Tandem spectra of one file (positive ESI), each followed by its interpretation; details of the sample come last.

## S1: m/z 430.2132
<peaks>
72.0451, 60 = C3H6NO+
75.0633, 44
77.0920, 89
98.9848, 76
131.0495, 66 = C9H7O+
146.0967, 88 = C10H12N+
159.0681, 39
170.0967, 384
171.1045, 562
174.0916, 811
180.1582, 102
184.0760, 45 = C12H10NO+
186.0916, 339 = C12H12NO+
202.0866, 174 = C12H12NO2+
234.0586, 999 = C12H12NO2S+
235.0651, 70 = C9H15O5S+
252.0701, 38
309.1394, 73 = C13H25O6S+
310.1426, 874
311.2948, 100
339.1541, 55
357.1644, 99
</peaks>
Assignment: Best ion formula, uncertain: C17H36NO9S+. Possibly formed in the source. RT 1350 s.

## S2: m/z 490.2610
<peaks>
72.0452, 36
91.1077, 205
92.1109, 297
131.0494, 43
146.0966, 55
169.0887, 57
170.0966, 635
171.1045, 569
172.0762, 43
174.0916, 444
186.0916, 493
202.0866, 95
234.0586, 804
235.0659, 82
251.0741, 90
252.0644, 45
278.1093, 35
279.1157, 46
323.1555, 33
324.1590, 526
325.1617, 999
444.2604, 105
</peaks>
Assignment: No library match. No confident formula. Low-mass fragments fit 146.0966 C10H12N+. RT 1347 s.

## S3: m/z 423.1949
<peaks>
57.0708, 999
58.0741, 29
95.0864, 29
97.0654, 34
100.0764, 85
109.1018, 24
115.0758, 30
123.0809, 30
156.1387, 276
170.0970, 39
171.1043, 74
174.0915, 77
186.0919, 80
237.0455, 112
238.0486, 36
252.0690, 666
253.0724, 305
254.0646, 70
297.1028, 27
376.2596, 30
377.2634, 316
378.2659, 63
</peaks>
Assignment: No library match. No confident formula. Low-mass fragments fit 100.0764 C5H10NO+, 57.0708 C4H9+. RT 1348 s.

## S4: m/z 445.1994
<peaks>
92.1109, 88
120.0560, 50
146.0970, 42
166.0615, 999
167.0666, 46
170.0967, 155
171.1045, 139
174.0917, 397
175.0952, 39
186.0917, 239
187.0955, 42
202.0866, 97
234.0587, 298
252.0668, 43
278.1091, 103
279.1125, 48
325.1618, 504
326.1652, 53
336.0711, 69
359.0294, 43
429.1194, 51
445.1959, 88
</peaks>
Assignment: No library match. No confident formula. Low-mass fragments fit 120.0560 C6H6N3+. RT 1351 s.

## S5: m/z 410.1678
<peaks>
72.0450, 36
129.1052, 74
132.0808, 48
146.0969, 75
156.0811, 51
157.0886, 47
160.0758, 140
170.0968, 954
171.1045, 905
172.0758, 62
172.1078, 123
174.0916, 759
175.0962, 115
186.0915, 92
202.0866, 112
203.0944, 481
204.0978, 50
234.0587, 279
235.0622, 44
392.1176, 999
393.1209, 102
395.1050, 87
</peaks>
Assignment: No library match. No confident formula. Low-mass fragments fit 156.0811 C11H10N+, 146.0969 C10H12N+. RT 1350 s.

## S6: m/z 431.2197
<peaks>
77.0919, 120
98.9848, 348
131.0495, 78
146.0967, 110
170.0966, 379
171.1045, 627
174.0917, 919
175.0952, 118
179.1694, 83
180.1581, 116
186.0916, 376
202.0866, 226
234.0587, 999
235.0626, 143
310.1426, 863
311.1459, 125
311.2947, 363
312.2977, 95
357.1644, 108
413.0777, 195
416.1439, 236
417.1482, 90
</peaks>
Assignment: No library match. No confident formula. Low-mass fragments fit 146.0967 C10H12N+. RT 1346 s.

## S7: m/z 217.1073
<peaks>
57.0708, 100 = C4H9+
69.0707, 246 = C5H9+
88.0222, 104
89.0604, 212 = C4H9O2+
90.9484, 140
101.0604, 107 = C5H9O2+
111.0446, 537 = C6H7O2+
111.1174, 228 = C8H15+
128.9512, 226
129.0551, 183 = C6H9O3+
146.9618, 158
149.9613, 89
155.0706, 841 = C8H11O3+
157.9662, 126
173.0812, 999 = C8H13O4+
174.0137, 113
175.9757, 109
176.9850, 280
199.0968, 111 = C10H15O4+
202.0687, 89
203.0766, 165
217.1086, 480 = precursor
</peaks>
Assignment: [M+H]+ of C10H16O5; a weak lead is Lactone G (AA-DEG), O=C1CCCCC(=O)OCCOCCO1 or something close to it. RT 1349 s.
Candidates, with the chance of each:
- Lactone G (AA-DEG), O=C1CCCCC(=O)OCCOCCO1 as [M+H]+ (20%)
- bis(2-hydroxyethyl) hexanedioate, O=C(CCCCC(=O)OCCO)OCCO as [M+H-H2O]+ (5%)
- not listed (75%)

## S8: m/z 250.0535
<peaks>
118.0657, 21
142.0655, 45 = C10H8N+
143.0732, 69
146.0602, 30
167.9941, 23
170.0967, 35
171.0682, 134 = C11H9NO+•
171.0919, 58
171.1050, 70
174.0912, 17
185.1077, 50
186.0916, 31 = C12H12NO+
186.1171, 18
203.0581, 195 = C11H9NO3+•
206.0276, 19
219.0714, 33
220.0793, 81
235.0302, 613 = C11H9NO3S+•
235.0636, 24
236.0349, 64
236.0616, 777
250.0533, 999 = precursor
</peaks>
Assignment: Likely formula C12H11NO3S ([M+H]+, ion C12H12NO3S+). RT 1347 s.

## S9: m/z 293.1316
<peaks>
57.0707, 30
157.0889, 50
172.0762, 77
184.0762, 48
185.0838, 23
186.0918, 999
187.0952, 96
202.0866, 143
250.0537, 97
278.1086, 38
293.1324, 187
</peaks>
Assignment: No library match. Tentative formulas, best first: C15H21N2O2S+, score 0.38. RT 1351 s.

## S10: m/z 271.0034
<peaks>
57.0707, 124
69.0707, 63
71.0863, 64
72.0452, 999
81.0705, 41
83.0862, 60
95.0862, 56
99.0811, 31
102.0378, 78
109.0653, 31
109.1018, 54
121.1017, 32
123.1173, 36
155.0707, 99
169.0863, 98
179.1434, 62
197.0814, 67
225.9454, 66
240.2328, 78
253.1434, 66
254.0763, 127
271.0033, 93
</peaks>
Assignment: Best ion formula, uncertain: C12H8NaO4S+. This ion alone may not settle the call. Much of the strong signal is not assigned to this ion. RT 1348 s.

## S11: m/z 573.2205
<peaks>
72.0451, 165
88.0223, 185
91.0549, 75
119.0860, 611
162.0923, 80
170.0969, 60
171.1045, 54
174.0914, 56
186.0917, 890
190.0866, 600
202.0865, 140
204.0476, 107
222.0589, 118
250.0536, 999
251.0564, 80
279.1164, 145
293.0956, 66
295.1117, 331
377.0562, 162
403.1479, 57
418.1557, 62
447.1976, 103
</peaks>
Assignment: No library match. No confident formula. Low-mass fragments fit 119.0860 C9H11+, 91.0549 C7H7+, 72.0451 C3H6NO+. RT 1351 s.

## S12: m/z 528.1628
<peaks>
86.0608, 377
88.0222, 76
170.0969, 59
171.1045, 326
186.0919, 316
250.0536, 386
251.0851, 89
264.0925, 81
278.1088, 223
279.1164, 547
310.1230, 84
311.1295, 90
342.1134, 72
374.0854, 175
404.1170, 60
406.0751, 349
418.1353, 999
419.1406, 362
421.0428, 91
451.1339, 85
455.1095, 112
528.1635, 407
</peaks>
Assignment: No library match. No confident formula. Low-mass fragments fit 86.0608 C4H8NO+. RT 1351 s.

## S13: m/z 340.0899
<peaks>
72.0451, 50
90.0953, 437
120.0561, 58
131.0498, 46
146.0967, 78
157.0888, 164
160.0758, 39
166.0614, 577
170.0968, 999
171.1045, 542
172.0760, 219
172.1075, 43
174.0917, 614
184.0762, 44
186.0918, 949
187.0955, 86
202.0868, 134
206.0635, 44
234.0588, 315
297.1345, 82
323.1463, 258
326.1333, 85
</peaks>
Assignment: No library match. Tentative formulas, best first: C13H18N5O2S2+, score 0.25; C12H14N5O7+, score 0.10. Low-mass fragments fit 146.0967 C10H12N+, 120.0561 C6H6N3+. RT 1348 s.

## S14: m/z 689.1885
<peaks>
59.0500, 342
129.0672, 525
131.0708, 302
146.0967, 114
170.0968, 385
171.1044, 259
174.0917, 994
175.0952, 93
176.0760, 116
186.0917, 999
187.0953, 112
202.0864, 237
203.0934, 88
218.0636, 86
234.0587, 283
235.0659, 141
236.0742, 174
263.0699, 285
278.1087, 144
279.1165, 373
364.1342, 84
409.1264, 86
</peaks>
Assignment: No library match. No confident formula. Low-mass fragments fit 146.0967 C10H12N+, 131.0708 C6H11O3+, 59.0500 C3H7O+. RT 1350 s.

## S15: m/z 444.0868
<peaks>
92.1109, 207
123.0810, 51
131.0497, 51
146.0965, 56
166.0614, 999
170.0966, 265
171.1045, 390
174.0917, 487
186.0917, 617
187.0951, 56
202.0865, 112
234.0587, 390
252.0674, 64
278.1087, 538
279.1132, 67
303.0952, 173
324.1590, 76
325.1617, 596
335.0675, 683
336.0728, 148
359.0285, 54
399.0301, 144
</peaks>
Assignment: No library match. Tentative formulas, best first: C20H18N3O7S+, score 0.40. Neutral losses: C2H7N to 399.0301. Low-mass fragments fit 146.0965 C10H12N+, 123.0810 C8H11O+. RT 1348 s.

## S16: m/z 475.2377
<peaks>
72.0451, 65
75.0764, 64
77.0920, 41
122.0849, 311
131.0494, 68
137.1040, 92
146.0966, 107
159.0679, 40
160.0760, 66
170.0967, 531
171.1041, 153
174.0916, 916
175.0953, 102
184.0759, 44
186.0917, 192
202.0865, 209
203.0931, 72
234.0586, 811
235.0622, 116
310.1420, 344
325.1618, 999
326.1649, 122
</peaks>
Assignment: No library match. No confident formula. Low-mass fragments fit 146.0966 C10H12N+, 72.0451 C3H6NO+. RT 1352 s.

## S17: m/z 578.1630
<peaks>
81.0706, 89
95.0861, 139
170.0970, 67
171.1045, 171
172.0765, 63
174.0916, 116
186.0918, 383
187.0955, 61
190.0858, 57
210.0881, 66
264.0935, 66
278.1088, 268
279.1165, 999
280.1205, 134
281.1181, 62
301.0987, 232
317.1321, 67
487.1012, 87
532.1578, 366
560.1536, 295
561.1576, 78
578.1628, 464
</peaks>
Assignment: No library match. Tentative formulas, best first: C26H32N3O8S2+, score 0.40. Neutral losses: H2O to 560.1536, CH2O2 to 532.1578. Low-mass fragments fit 95.0861 C7H11+, 81.0706 C6H9+. RT 1344 s.

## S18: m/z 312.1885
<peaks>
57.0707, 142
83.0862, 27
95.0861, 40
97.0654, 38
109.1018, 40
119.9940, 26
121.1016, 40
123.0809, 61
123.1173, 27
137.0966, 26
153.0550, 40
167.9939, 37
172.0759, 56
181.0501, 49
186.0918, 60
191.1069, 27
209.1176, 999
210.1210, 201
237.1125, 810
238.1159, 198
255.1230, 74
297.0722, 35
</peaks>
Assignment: Best ion formula, uncertain: C17H27O5+. The selected precursor is its M+1 isotope peak. RT 1345 s.

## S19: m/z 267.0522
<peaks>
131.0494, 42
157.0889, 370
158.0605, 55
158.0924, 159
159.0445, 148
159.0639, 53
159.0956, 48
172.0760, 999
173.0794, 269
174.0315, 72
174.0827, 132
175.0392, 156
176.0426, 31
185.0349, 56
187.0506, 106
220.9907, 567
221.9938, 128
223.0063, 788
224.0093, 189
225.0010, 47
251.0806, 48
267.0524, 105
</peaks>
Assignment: Best ion formula, uncertain: C12H12NO4S+. The selected precursor is its M+1 isotope peak. RT 1346 s.

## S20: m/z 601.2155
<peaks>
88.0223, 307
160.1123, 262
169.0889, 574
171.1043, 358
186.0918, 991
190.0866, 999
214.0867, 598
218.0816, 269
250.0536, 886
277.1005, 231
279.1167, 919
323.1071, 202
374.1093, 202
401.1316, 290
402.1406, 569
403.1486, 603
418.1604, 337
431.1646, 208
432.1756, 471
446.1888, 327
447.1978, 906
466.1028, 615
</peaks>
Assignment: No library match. No confident formula. Low-mass fragments fit 160.1123 C11H14N+. RT 1352 s.

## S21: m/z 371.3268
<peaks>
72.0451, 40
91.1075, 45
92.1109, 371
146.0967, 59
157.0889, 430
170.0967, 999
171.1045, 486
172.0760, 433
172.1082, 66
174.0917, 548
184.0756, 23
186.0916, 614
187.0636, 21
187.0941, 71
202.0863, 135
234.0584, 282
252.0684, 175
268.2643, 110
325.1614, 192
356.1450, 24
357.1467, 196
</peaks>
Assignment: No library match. Tentative formulas, best first: C21H43N2O3+, score 0.54. Under C21H43N2O3+: assigned ions: 268.2643 C17H34NO+, 146.0967 C10H12N+. RT 1348 s.

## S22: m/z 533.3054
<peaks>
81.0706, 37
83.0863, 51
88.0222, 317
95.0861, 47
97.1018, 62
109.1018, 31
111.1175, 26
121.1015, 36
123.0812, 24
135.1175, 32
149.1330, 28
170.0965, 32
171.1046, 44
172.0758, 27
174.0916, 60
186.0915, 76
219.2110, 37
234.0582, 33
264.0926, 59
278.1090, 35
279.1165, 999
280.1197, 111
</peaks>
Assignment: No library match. Tentative formulas, best first: C29H45N2O5S+, score 0.43. Low-mass fragments fit 97.1018 C7H13+, 83.0863 C6H11+. RT 1351 s.

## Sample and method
Source given for the study: environmental samples
Sample metadata: material: fracking fluid; method: amino acid targeted analysis
Dataset: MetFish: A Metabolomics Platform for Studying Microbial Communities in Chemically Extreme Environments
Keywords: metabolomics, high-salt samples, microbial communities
